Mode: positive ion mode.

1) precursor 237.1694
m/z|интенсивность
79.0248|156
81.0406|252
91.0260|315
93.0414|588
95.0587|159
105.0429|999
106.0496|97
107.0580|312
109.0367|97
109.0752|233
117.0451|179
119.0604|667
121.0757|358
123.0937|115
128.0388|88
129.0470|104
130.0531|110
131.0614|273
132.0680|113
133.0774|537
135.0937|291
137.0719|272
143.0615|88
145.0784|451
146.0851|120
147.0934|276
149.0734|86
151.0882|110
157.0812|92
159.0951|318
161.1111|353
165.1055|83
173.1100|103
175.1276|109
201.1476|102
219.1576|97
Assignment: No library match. No confident formula. Neutral losses: 2 H2O to 201.1476. Fragments with one fitting formula: 121.0757 C7H9N2+, 119.0604 C7H7N2+, 109.0752 C6H9N2+. Elutes at 3.0 min.

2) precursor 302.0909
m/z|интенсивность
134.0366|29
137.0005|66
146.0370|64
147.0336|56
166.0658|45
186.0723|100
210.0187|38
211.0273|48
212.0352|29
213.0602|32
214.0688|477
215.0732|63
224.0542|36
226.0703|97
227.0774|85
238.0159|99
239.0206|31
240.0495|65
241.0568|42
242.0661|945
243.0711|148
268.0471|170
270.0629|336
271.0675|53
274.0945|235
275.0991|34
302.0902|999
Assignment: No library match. No confident formula. Neutral losses: CO to 274.0945, CH4O to 270.0629. Elutes at 3.0 min.

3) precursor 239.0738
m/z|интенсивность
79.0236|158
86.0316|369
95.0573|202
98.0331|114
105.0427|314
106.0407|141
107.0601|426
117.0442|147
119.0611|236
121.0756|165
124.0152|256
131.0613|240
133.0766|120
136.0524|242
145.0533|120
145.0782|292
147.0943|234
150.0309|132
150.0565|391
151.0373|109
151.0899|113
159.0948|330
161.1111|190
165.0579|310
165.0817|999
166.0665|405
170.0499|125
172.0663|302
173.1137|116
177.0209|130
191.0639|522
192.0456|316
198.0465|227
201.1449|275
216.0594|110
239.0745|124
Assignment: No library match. No confident formula. Elutes at 3.1 min.

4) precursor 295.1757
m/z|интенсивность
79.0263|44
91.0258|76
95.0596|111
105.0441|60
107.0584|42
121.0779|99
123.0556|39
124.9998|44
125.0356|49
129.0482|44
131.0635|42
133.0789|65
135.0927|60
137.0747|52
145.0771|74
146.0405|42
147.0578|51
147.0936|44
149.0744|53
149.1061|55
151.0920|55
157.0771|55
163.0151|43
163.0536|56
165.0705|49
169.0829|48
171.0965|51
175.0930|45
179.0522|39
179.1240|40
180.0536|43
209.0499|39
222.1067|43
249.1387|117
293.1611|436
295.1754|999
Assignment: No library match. No confident formula. Fragments with one fitting formula: 123.0556 C6H7N2O+, 105.0441 C6H5N2+, 95.0596 C5H7N2+. Elutes at 3.1 min.

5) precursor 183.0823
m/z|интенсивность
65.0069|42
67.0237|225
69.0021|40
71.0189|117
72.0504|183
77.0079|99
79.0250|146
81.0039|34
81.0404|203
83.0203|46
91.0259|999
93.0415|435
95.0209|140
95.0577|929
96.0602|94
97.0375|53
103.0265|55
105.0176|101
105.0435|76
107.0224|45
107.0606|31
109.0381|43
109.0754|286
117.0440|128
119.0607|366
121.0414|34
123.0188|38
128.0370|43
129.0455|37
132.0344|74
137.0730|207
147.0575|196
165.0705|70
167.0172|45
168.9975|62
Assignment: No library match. No confident formula. Fragments with one fitting formula: 109.0754 C6H9N2+. Elutes at 3.3 min.

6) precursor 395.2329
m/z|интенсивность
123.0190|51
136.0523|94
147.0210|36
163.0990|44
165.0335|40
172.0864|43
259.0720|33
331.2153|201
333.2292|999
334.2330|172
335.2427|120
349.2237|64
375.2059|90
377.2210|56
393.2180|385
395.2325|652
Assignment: Best ion formula, uncertain: C24H31N2O3+. This scan alone may not settle the call. Elutes at 3.4 min.

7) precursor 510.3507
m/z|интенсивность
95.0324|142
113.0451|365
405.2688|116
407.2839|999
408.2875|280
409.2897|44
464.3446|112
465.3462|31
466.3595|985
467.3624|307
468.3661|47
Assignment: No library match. No confident formula. Neutral losses: CO2 to 466.3595, CH2O2 to 464.3446. Elutes at 3.4 min.

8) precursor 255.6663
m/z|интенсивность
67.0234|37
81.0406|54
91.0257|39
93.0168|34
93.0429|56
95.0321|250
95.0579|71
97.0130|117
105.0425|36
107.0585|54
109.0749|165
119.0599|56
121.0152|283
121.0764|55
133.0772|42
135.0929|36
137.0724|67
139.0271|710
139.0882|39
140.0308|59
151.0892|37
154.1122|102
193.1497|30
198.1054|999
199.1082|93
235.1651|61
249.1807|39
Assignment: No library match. No confident formula. Elutes at 3.4 min.

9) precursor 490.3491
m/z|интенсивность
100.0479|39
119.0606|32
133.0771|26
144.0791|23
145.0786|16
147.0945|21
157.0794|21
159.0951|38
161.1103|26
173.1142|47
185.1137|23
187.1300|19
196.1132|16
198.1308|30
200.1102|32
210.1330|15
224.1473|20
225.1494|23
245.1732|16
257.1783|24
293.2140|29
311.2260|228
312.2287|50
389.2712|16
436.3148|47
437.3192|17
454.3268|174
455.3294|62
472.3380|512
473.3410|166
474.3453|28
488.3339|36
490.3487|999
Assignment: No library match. No confident formula. Neutral losses: H2O to 472.3380, 2 H2O to 454.3268. Fragments with one fitting formula: 119.0606 C7H7N2+. Elutes at 3.5 min.

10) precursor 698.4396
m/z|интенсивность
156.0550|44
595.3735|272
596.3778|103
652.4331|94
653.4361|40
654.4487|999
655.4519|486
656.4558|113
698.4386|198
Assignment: Fragments: 654.4487 C41H61NNaO4+, 652.4331 C41H59NNaO4+, 595.3735 C38H52NaO4+. Best ion formula, uncertain: C42H61NNaO6+. Confidence 0.51. Elutes at 3.5 min.

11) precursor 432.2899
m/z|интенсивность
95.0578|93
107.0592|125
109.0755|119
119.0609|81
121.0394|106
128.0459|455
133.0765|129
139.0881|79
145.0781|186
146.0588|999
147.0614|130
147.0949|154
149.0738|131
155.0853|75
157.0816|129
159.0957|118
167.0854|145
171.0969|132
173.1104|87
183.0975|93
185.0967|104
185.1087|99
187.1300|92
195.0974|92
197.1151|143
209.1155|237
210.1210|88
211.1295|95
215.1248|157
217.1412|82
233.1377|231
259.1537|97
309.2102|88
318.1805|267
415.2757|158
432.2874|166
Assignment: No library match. No confident formula. Fragments with one fitting formula: 155.0853 C12H11+, 109.0755 C6H9N2+. Elutes at 3.5 min.

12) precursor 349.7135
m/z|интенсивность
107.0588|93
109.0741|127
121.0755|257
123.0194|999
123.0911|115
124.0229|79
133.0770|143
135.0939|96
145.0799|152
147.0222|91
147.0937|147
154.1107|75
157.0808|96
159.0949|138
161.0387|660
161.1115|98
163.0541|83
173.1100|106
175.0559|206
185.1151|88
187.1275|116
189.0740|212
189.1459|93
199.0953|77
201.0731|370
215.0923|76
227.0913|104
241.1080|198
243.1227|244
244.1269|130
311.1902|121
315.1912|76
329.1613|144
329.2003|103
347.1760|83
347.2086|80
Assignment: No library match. No confident formula. Fragments with one fitting formula: 123.0911 C7H11N2+, 121.0755 C7H9N2+. Elutes at 3.5 min.

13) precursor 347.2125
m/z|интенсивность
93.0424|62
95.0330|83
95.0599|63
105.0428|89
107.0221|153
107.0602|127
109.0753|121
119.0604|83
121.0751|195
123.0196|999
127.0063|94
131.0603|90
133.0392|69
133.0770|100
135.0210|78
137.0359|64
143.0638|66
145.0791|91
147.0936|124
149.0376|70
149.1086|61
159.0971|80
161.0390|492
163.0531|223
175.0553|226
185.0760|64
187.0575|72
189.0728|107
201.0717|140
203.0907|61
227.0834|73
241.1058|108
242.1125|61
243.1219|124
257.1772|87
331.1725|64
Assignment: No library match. No confident formula. Fragments with one fitting formula: 131.0603 C8H7N2+, 109.0753 C6H9N2+, 107.0602 C6H7N2+. Elutes at 3.6 min.

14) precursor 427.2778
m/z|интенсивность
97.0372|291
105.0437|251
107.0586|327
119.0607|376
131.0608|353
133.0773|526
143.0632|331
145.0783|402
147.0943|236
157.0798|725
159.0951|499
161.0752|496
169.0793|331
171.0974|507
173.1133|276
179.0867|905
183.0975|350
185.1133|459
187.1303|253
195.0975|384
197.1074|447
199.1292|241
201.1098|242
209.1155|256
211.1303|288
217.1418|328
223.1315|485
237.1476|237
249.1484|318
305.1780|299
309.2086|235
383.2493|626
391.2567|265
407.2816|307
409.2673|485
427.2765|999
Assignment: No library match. No confident formula. Neutral losses: H2O to 409.2673, 2 H2O to 391.2567. Fragments with one fitting formula: 131.0608 C8H7N2+, 119.0607 C7H7N2+. Elutes at 3.6 min.

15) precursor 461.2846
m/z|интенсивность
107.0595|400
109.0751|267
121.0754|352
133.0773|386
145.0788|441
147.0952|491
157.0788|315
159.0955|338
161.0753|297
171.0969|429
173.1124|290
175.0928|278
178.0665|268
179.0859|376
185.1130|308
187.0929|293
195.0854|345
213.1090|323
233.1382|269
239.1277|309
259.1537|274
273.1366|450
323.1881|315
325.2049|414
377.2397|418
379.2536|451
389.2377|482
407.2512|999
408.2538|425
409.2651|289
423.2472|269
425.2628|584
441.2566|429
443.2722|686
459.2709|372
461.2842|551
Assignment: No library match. Tentative formulas, best first: C26H41N2O3S+ (score 0.29, explains 77%). Neutral losses: H2O to 443.2722, 2 H2O to 425.2628, 3 H2O to 407.2512. Fragments with one fitting formula: 121.0754 C7H9N2+, 107.0595 C6H7N2+. Elutes at 3.6 min.

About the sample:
Species: Fomitopsis maunceae
MS platform: impact HD
Study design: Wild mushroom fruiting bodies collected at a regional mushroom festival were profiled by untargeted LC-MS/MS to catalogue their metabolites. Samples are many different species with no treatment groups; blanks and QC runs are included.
Extract: methanol
Material: mushroom fruiting body tissue
Setting: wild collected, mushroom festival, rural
Title: Mount Pisgah Mushrooms 2019 Samples
MassIVE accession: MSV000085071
